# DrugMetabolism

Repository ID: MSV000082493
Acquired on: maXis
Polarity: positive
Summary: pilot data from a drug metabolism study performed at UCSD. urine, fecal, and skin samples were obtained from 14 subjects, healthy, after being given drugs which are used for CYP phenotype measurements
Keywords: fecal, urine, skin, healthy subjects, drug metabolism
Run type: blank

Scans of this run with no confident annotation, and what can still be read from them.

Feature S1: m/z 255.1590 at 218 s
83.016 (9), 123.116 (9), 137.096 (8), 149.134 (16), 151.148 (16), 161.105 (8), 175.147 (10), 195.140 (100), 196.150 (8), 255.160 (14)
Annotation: The ion is C14H23O4+. A better scan would help confirm this.

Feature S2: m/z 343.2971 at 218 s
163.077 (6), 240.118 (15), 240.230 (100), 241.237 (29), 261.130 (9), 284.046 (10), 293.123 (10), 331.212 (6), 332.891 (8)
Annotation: Tentative composition C19H39N2O3+. (p = 0.72).
Peaks: 240.230 C15H30NO+

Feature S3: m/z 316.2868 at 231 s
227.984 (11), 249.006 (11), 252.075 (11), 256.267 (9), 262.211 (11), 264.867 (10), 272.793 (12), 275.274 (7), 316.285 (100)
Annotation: Tentative composition C18H38NO3+. A better scan would help confirm this.

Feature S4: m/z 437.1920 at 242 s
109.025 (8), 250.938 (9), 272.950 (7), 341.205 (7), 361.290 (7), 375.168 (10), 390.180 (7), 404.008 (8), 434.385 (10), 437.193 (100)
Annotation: Tentative composition C24H30NaO6+. Another ion of the same compound would help confirm this.

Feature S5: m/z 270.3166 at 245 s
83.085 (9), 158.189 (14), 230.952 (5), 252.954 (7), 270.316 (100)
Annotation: Tentative composition C18H40N+. Likely class: Organonitrogen compounds. (p = 0.80).
Peaks: 83.085 C6H11+; 158.189 C10H24N+; 270.316 C18H40N+ (precursor)

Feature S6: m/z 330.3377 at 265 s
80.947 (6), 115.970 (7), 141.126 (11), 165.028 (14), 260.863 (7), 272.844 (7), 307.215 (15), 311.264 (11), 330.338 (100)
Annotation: Tentative composition C20H44NO2+. A better scan would help confirm this.

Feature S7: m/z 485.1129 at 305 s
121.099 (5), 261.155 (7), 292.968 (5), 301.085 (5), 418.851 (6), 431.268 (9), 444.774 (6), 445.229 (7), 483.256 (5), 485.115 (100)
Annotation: The ion is C23H21F3N2NaO3S+. Another ion of the same compound would help confirm this.

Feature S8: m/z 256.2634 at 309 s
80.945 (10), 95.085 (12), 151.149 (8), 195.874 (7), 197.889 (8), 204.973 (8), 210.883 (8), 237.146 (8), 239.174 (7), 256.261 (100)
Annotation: Tentative composition C16H34NO+. A better scan would help confirm this.

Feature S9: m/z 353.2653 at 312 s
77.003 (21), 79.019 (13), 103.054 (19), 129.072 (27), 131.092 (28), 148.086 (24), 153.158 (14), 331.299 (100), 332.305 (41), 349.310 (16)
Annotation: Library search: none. No confident formula. By mass alone: 103.054 C8H7+.

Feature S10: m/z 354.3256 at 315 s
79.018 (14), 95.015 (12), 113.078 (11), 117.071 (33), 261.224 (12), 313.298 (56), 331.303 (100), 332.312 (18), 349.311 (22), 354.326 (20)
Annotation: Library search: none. No confident formula. By mass alone: 79.018 C5H3O+.

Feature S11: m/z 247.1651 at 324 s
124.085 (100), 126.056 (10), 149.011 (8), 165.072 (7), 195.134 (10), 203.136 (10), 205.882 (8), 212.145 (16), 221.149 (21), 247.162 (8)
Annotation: Tentative composition C12H19N6+. A better scan would help confirm this. (p = 0.83).
Peaks: 124.085 C6H10N3+; 195.134 C8H15N6+ (loss of C4H4); 221.149 C10H17N6+ (loss of C2H2)

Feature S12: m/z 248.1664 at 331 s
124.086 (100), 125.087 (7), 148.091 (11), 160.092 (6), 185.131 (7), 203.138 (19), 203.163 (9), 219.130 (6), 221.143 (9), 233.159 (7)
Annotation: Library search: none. Ranked ion formulas (unconfirmed): C15H22NO2+, score 0.17.

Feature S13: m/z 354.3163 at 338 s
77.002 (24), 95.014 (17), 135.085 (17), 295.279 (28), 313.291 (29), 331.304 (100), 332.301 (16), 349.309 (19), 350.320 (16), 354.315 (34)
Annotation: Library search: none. No confident formula.

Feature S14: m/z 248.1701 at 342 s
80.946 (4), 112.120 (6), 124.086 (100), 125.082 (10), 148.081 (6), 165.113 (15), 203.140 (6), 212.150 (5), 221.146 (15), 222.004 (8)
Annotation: Tentative composition C12H19N6+. What was isolated is the M+1 isotope of that ion. (p = 0.82)

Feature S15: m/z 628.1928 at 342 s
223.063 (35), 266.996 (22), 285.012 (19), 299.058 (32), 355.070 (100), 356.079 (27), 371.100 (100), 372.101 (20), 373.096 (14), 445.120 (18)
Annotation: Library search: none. No confident formula.

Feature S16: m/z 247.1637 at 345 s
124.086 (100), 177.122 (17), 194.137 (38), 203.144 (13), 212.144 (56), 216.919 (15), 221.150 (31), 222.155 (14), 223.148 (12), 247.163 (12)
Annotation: Tentative composition C12H19N6+. A better scan would help confirm this.

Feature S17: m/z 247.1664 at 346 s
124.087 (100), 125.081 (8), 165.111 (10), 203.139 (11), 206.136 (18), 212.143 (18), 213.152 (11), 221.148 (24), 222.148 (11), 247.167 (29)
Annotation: Tentative composition C12H19N6+. A better scan would help confirm this. (p = 0.90).
Peaks: 124.087 C6H10N3+; 125.081 C5H9N4+; 221.148 C10H17N6+ (loss of C2H2); 247.167 C12H19N6+ (precursor)

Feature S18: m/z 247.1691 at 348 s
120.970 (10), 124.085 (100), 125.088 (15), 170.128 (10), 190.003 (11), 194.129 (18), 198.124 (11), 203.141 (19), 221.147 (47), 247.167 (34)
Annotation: Tentative composition C12H19N6+. A better scan would help confirm this. (p = 0.88).
Peaks: 124.085 C6H10N3+; 247.167 C12H19N6+ (precursor)

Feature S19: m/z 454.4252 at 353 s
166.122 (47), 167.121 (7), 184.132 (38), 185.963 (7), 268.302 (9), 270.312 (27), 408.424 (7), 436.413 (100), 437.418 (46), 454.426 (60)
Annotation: [M+H]+ of C28H55NO3; a weak lead is 10-(octadecylamino)-10-oxodecanoic acid, CCCCCCCCCCCCCCCCCCNC(=O)CCCCCCCCC(=O)O or something close to it. Likely class: Fatty Acyls. (p = 0.62).
Peaks: 166.122 C10H16NO+; 184.132 C10H18NO2+; 270.312 C18H40N+; 436.413 C28H54NO2+ (loss of H2O); 454.426 C28H56NO3+ (precursor)
Structure candidates for C28H55NO3 [M+H]+, most likely first: 0.62 10-(octadecylamino)-10-oxodecanoic acid, CCCCCCCCCCCCCCCCCCNC(=O)CCCCCCCCC(=O)O; 0.38 not listed

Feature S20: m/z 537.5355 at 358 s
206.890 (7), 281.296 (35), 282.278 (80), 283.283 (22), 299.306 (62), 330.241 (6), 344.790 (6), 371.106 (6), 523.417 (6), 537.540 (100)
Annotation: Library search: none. Ranked ion formulas (unconfirmed): C34H69N2O2+, score 0.32.

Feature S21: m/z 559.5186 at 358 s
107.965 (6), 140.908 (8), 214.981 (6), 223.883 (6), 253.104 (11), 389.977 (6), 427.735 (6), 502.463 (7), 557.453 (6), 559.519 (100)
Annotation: Tentative composition C34H68N2NaO2+. Another ion of the same compound would help confirm this.

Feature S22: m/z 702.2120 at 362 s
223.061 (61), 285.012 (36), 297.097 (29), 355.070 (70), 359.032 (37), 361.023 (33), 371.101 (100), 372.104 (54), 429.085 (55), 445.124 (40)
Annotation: Likely siloxane background ion. A better scan would help confirm this. (p = 0.93)

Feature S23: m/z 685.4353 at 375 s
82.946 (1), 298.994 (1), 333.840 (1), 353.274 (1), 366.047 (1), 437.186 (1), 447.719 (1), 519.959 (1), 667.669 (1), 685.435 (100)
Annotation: The ion is C42H63NaO4P+. Another ion of the same compound would help confirm this.

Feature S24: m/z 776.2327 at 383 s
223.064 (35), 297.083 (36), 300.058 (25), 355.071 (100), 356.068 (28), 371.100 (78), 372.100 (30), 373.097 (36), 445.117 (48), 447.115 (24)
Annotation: Likely siloxane background ion. A better scan would help confirm this. (p = 0.93)

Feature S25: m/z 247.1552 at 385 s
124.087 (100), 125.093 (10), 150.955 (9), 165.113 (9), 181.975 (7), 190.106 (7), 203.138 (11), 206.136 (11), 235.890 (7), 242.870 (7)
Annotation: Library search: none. Ranked ion formulas (unconfirmed): C13H19N4O+, score 0.09.

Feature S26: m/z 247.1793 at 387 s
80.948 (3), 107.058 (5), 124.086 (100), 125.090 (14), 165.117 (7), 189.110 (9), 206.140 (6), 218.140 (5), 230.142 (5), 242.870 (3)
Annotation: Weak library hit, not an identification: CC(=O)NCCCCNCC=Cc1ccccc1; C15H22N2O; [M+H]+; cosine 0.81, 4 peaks. Ranked ion formulas (unconfirmed): C15H23N2O+, score 0.53. The first would be C15H22N2O as [M+H]+.

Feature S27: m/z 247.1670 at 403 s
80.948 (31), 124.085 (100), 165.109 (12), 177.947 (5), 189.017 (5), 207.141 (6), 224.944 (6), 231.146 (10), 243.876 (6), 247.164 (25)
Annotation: Tentative composition C12H19N6+. A better scan would help confirm this. (p = 0.90).
Peaks: 124.085 C6H10N3+; 247.164 C12H19N6+ (precursor)

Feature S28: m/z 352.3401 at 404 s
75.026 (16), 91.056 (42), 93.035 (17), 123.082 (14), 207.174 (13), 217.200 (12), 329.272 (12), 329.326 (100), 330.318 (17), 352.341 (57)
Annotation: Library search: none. No confident formula.

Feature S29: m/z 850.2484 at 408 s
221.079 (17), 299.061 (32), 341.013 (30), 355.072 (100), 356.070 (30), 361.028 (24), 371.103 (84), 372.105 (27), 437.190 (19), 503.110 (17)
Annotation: Likely siloxane background ion. A better scan would help confirm this. (p = 0.93)

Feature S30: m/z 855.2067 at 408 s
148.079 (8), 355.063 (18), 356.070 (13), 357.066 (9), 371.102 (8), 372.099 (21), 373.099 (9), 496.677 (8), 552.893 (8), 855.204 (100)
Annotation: Tentative composition C42H40NaO18+. A better scan would help confirm this. (p = 0.75)

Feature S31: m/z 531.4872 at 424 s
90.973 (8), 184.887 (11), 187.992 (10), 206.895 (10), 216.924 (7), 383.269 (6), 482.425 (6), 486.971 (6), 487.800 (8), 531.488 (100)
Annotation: The ion is C32H64N2NaO2+. Another ion of the same compound would help confirm this.

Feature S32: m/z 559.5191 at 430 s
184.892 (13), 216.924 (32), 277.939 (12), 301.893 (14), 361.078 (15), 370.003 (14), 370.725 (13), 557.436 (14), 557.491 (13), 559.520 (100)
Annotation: The ion is C34H68N2NaO2+. Another ion of the same compound would help confirm this. Some main peaks are unassigned, so the spectrum may be mixed.

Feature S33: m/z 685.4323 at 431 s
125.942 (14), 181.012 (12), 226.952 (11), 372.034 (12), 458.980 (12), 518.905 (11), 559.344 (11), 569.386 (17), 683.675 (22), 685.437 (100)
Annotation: Tentative composition C42H63NaO4P+. Another ion of the same compound would help confirm this.

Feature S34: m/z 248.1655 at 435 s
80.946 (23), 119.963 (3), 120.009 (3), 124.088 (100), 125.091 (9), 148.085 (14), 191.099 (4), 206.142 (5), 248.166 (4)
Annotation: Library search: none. Ranked ion formulas (unconfirmed): C15H22NO2+, score 0.55. The first would be C15H21NO2 as [M+H]+.
